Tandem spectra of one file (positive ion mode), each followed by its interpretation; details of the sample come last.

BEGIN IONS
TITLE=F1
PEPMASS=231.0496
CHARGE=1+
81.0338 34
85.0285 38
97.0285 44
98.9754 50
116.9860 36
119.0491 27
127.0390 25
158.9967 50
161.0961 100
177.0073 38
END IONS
The ion is C9H11O7+. A better scan would help confirm this. Much of the strong signal is not assigned to this ion. Observed at 2.3 min.

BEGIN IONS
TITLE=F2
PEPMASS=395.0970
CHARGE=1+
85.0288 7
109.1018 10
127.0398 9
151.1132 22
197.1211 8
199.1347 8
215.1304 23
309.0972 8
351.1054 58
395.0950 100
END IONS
C16H20NaO10+; most likely C16H20O10 as [M+Na]+. No structure assigned. A better scan would help confirm this. Estimated probability 0.80. Observed at 2.4 min.
Peaks: 395.0950: C16H20NaO10+ precursor; 351.1054: C15H20NaO8+; 309.0972: C15H17O7+; 127.0398: C6H7O3+; 109.1018: C8H13+; 85.0288: C4H5O2+
Structure candidates for C16H20O10 [M+Na]+, most likely first: COc1ccc(OC2OC(COC(=O)CC(=O)O)C(O)C(O)C2O)cc1 (in silico): 12%; something else: 88%

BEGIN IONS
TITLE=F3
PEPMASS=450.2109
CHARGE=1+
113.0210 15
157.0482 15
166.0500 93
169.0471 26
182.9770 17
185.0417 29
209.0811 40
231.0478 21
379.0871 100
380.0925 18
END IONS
Best ion formula, uncertain: C23H32NO8+. Much of the strong signal is not assigned to this ion. Observed at 2.4 min.

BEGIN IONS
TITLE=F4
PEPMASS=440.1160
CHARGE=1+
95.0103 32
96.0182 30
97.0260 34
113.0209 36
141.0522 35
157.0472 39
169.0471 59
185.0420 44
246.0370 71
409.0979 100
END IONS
C17H23NNaO11+; most likely C17H23NO11 as [M+Na]+. No structure assigned. Estimated probability 0.78. Observed at 2.4 min.
Peaks: 409.0979: C16H20NNaO10+•; 246.0370: C10H9NNaO5+; 185.0420: C6H10NaO5+; 169.0471: C6H10NaO4+; 157.0472: C5H10NaO4+; 141.0522: C5H10NaO3+; 113.0209: C3H6NaO3+; 97.0260: C3H6NaO2+; 95.0103: C3H4NaO2+
Structure candidates for C17H23NO11 [M+Na]+, most likely first: HDM2BOA-glucoside, COc1ccc2c(c1OC)OC(OC1OC(CO)C(O)C(O)C1O)C(=O)N2OC: 44%; something else: 56%

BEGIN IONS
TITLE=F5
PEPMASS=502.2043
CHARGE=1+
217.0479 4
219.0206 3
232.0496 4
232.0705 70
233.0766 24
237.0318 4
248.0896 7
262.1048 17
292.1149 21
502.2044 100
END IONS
C24H33NNaO9+; most likely C24H33NO9 as [M+Na]+. No structure assigned. Estimated probability 0.77. Observed at 2.4 min.
Peaks: 502.2044: C24H33NNaO9+ precursor; 292.1149: C13H19NNaO5+; 262.1048: C12H17NNaO4+; 248.0896: C11H15NNaO4+; 232.0705: C11H13NaO4+•; 217.0479: C10H10NaO4+
Structure candidates for C24H33NO9 [M+Na]+, most likely first: COc1cc(C(NCCO)C(CO)Oc2c(OC)cc(C=CCO)cc2OC)cc(OC)c1O (in silico): 20%; something else: 80%

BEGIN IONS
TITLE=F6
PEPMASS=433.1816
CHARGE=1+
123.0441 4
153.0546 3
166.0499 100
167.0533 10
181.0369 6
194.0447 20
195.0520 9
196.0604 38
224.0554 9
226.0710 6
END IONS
C18H29N2O10+; most likely C18H25NO10 as [M+NH4]+. No structure assigned. Estimated probability 0.81. Observed at 2.4 min.
Peaks: 226.0710: C10H12NO5+; 224.0554: C10H10NO5+; 196.0604: C9H10NO4+; 194.0447: C9H8NO4+; 166.0499: C8H8NO3+

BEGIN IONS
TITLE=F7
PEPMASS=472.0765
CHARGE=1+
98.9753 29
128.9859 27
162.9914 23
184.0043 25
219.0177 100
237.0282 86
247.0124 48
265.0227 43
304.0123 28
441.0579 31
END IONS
Reads as metal adduct ion. Estimated probability 0.78. Observed at 2.4 min.

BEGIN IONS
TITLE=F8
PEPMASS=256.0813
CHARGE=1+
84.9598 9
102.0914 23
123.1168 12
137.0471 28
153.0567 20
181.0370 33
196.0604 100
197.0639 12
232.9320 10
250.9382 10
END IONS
Mass differences fit C2H4O2 to 196.0604. Fragments with one fitting formula: 102.0914 C5H12NO+. Ranked ion formulas (unconfirmed): C11H14NO6+, score 0.42. Observed at 2.4 min.

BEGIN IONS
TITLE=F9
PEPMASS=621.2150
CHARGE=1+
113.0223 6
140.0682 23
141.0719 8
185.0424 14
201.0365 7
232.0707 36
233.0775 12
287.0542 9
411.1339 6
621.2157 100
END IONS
[M+Na]+ of C28H38O14; a weak lead is COc1cc(C(O)C(COC2OC(CO)C(O)C(O)C2O)Oc2c(OC)cc(C=CCO)cc2OC)cc(OC)c1O or something close to it. Estimated probability 0.52. Observed at 2.4 min.
Peaks: 621.2157: C28H38NaO14+ precursor; 233.0775: C11H14NaO4+; 232.0707: C11H13NaO4+•; 201.0365: C6H10NaO6+; 185.0424: C6H10NaO5+
Structure candidates for C28H38O14 [M+Na]+, most likely first: COc1cc(C(O)C(COC2OC(CO)C(O)C(O)C2O)Oc2c(OC)cc(C=CCO)cc2OC)cc(OC)c1O: 12%; something else: 88%

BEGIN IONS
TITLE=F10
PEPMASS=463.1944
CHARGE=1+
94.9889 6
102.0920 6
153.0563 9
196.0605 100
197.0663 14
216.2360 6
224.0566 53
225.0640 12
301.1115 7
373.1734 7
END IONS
C19H31N2O11+; most likely C19H27NO11 as [M+NH4]+. No structure assigned. Estimated probability 0.71. Observed at 2.4 min.
Peaks: 225.0640: C10H11NO5+•; 224.0566: C10H10NO5+; 196.0605: C9H10NO4+; 102.0920: C5H12NO+

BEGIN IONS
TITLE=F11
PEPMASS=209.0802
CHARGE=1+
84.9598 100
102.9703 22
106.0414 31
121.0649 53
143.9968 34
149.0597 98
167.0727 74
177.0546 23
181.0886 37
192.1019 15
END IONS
The ion is C11H13O4+. Observed at 2.4 min.

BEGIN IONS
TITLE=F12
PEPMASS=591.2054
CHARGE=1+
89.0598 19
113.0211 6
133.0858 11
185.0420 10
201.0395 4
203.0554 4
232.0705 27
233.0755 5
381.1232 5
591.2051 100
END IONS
C27H36NaO13+; most likely C27H36O13 as [M+Na]+. No structure assigned. Estimated probability 0.98. Observed at 2.4 min.
Peaks: 591.2051: C27H36NaO13+ precursor; 232.0705: C11H13NaO4+•; 203.0554: C8H11O6+; 201.0395: C8H9O6+; 185.0420: C6H10NaO5+; 133.0858: C6H13O3+; 113.0211: C3H6NaO3+; 89.0598: C4H9O2+
Structure candidates for C27H36O13 [M+Na]+, most likely first: Citrusin B, COc1cc(C(O)C(CO)Oc2c(OC)cc(C=CCO)cc2OC)ccc1OC1OC(CO)C(O)C(O)C1O: 6%; COc1cc(C(O)C(COC2OC(CO)C(O)C(O)C2O)Oc2c(OC)cc(C=CCO)cc2OC)ccc1O: 5%; Guaiacylglycerol beta-sinapyl ether 7-O-glucoside, COc1cc(C(OC2OC(CO)C(O)C(O)C2O)C(CO)Oc2c(OC)cc(C=CCO)cc2OC)ccc1O: 5%; something else: 84%

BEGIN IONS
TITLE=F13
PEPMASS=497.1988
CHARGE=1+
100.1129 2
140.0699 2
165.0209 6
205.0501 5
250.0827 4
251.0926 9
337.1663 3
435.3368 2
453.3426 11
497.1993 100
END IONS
Fragments with one fitting formula: 100.1129 C6H14N+. Observed at 2.4 min.

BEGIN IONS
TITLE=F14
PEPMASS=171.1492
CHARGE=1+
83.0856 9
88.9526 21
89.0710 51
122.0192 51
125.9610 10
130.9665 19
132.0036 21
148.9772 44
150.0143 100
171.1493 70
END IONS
Best ion formula, uncertain: C9H19N2O+. Another ion of the same compound would help confirm this. Much of the strong signal is not assigned to this ion. Observed at 2.4 min.

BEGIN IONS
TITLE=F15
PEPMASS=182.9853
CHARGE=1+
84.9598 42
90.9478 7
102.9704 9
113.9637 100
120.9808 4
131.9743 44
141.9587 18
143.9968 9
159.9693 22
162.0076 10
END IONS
Reads as inorganic or metal-containing ion. Estimated probability 0.80. Observed at 2.5 min.

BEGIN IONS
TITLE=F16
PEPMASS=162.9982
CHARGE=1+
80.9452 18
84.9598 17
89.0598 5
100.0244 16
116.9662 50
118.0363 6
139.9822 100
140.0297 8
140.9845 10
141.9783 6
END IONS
Reads as inorganic or metal-containing ion. Estimated probability 0.80. Observed at 2.5 min.

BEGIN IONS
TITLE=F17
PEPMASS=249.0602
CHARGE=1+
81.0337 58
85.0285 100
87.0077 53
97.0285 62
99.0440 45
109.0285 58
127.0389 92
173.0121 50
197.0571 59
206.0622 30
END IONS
Best ion formula, uncertain: C9H13O8+. Estimated probability 0.63. Observed at 2.5 min.
Peaks: 127.0389: C6H7O3+; 109.0285: C6H5O2+; 99.0440: C5H7O2+; 97.0285: C5H5O2+; 87.0077: C3H3O3+; 85.0285: C4H5O2+; 81.0337: C5H5O+
Structure candidates for C9H14O9 [M+H-H2O]+, most likely first: O=C(O)CC(=O)OCC1OC(O)C(O)C(O)C1O: 13%; something else: 87%

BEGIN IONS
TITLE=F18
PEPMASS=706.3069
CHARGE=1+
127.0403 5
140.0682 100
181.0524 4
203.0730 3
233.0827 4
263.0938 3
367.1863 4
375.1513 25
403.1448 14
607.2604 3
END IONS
The ion is C35H48NO14+. A better scan would help confirm this. Much of the strong signal is not assigned to this ion. Observed at 2.5 min.

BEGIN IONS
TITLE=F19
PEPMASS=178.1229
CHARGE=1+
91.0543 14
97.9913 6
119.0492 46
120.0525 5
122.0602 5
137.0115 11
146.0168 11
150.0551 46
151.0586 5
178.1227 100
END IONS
The ion is C11H16NO+. Observed at 2.5 min.

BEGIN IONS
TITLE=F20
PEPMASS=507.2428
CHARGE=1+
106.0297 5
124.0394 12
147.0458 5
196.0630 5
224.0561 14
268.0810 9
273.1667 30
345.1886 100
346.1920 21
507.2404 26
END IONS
C21H40NaO12+; most likely C21H40O12 as [M+Na]+. No structure assigned. Estimated probability 0.88. Observed at 2.5 min.
Peaks: 507.2404: C21H40NaO12+ precursor; 345.1886: C15H30NaO7+; 273.1667: C12H26NaO5+

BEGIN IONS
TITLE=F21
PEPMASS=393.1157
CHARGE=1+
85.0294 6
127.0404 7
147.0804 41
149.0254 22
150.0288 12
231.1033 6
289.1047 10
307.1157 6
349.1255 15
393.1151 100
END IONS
Best ion formula, uncertain: C17H22NaO9+. A better scan would help confirm this. Estimated probability 0.80. Observed at 2.5 min.
Peaks: 393.1151: C17H22NaO9+ precursor; 349.1255: C16H22NaO7+; 307.1157: C14H20NaO6+; 289.1047: C14H18NaO5+; 147.0804: C10H11O+; 85.0294: C4H5O2+

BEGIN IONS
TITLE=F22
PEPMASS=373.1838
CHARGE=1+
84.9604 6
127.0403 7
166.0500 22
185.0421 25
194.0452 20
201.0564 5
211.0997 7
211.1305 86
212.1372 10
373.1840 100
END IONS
Best ion formula, uncertain: C16H30NaO8+. Estimated probability 0.76. Observed at 2.6 min.
Peaks: 373.1840: C16H30NaO8+ precursor; 211.1305: C10H20NaO3+; 185.0421: C6H10NaO5+

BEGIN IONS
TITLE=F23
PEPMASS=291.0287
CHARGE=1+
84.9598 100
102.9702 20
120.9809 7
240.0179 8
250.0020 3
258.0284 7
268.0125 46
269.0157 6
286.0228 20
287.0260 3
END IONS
Reads as calcium adduct ion (CaC11H11N2O5+). Estimated probability 0.65. Observed at 2.6 min.

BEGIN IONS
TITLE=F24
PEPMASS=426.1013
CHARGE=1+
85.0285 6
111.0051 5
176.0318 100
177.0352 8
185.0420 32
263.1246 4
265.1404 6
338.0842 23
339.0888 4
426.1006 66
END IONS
C16H21NNaO11+; most likely C16H21NO11 as [M+Na]+. No structure assigned. Estimated probability 0.82. Observed at 2.6 min.
Peaks: 426.1006: C16H21NNaO11+ precursor; 338.0842: C13H17NNaO8+; 185.0420: C6H10NaO5+; 176.0318: C7H7NNaO3+; 111.0051: C3H4NaO3+; 85.0285: C4H5O2+

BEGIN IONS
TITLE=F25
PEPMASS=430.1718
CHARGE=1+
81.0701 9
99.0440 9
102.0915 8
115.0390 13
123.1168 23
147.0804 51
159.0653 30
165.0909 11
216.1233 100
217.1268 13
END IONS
Best ion formula, uncertain: C19H28NO10+. Estimated probability 0.90. Observed at 2.6 min.
Peaks: 216.1233: C10H18NO4+; 165.0909: C10H13O2+; 159.0653: C7H11O4+; 147.0804: C10H11O+; 123.1168: C9H15+; 115.0390: C5H7O3+; 99.0440: C5H7O2+; 81.0701: C6H9+

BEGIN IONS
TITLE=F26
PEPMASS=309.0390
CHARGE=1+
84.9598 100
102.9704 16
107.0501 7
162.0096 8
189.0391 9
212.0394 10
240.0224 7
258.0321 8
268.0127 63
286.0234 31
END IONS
Fragments with one fitting formula: 107.0501 C7H7O+. Observed at 2.6 min.

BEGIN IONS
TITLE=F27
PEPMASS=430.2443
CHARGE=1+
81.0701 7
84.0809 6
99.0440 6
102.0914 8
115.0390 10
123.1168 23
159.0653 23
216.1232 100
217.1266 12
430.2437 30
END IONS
Likely COC(=O)CCC(=O)OCCN1C(C)(C)CC(OC(=O)CCC(=O)OC)CC1(C)C (C21H35NO8, [M+H]+). Estimated probability 0.78. Observed at 2.6 min.
Peaks: 430.2437: C21H36NO8+ precursor; 216.1232: C10H18NO4+; 159.0653: C7H11O4+; 123.1168: C9H15+; 115.0390: C5H7O3+; 102.0914: C5H12NO+; 99.0440: C5H7O2+; 84.0809: C5H10N+ tetrahydropyridinium (piperidine type); 81.0701: C6H9+
Structure candidates for C21H35NO8 [M+H]+, most likely first: COC(=O)CCC(=O)OCCN1C(C)(C)CC(OC(=O)CCC(=O)OC)CC1(C)C: 78%; something else: 22%

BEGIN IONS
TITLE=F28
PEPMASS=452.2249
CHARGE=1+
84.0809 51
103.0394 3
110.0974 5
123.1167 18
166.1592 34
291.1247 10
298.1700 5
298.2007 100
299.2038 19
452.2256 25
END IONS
Tentatively COC(=O)CCC(=O)OCCN1C(C)(C)CC(OC(=O)CCC(=O)OC)CC1(C)C (C21H35NO8, [M+Na]+). Estimated probability 0.51. Observed at 2.6 min.
Peaks: 452.2256: C21H35NNaO8+ precursor; 166.1592: C11H20N+; 123.1167: C9H15+; 110.0974: C7H12N+; 84.0809: C5H10N+
Structure candidates for C21H35NO8 [M+Na]+, most likely first: COC(=O)CCC(=O)OCCN1C(C)(C)CC(OC(=O)CCC(=O)OC)CC1(C)C: 51%; something else: 49%

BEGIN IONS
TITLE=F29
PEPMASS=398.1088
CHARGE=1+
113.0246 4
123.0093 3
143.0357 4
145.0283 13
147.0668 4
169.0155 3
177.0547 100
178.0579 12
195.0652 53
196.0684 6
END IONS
Best ion formula, uncertain: C17H20NO10+. Another ion of the same compound would help confirm this. Estimated probability 0.62. Observed at 2.6 min.
Peaks: 195.0652: C10H11O4+; 177.0547: C10H9O3+; 145.0283: C9H5O2+

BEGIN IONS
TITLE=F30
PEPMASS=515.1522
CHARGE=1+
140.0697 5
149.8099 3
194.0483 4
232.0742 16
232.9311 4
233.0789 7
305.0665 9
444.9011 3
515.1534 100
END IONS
C24H28NaO11+; most likely C24H28O11 as [M+Na]+. No structure assigned. Estimated probability 0.86. Observed at 2.6 min.
Peaks: 515.1534: C24H28NaO11+ precursor; 305.0665: C15H13O7+; 232.0742: C13H12O4+•
Structure candidates for C24H28O11 [M+Na]+, most likely first: COc1cc(C=CCO)cc(OC)c1OC1OC(COC(=O)c2ccc(O)cc2)C(O)C(O)C1O (in silico): 22%; something else: 78%

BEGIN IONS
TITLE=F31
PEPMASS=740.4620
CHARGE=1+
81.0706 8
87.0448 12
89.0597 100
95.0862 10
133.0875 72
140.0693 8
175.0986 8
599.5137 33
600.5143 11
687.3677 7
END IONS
Likely HO-PEG16-OH, OCCOCCOCCOCCOCCOCCOCCOCCOCCOCCOCCOCCOCCOCCOCCOCCO (C32H66O17, [M+NH4]+). A better scan would help confirm this. Estimated probability 0.88. Observed at 2.7 min.
Peaks: 95.0862: C7H11+; 89.0597: C4H9O2+; 87.0448: C4H7O2+; 81.0706: C6H9+
Structure candidates for C32H66O17 [M+NH4]+, most likely first: HO-PEG16-OH, OCCOCCOCCOCCOCCOCCOCCOCCOCCOCCOCCOCCOCCOCCOCCOCCO: 88%; something else: 12%

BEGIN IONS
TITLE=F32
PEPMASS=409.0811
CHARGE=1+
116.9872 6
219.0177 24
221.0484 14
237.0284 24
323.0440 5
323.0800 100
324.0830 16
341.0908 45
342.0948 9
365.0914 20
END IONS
Mass differences fit CO2 to 365.0914, C3H2O3 to 323.0800. Ranked ion formulas (unconfirmed): C16H17N4O7S+, score 0.30. Observed at 2.7 min.

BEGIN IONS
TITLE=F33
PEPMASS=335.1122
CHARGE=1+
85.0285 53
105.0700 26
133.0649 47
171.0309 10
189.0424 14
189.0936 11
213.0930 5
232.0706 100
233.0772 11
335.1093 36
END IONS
Fragments with one fitting formula: 105.0700 C8H9+, 85.0285 C4H5O2+. Observed at 2.7 min.

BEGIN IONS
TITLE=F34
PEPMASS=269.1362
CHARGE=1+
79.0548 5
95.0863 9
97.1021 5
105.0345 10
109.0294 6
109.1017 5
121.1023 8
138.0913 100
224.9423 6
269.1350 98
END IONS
Fragments with one fitting formula: 109.1017 C8H13+, 97.1021 C7H13+, 95.0863 C7H11+, 79.0548 C6H7+. Observed at 2.7 min.

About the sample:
Species: Zea mays with Bacillus subtilis
Mass spectrometer: Q-Exactive
Preparation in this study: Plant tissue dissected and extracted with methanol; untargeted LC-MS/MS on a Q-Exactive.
Extract: methanol
Treatment: Bacillus subtilis inoculation
Material: corn plant tissue
Data set: Corn-Bacillus Interaction V
Keywords: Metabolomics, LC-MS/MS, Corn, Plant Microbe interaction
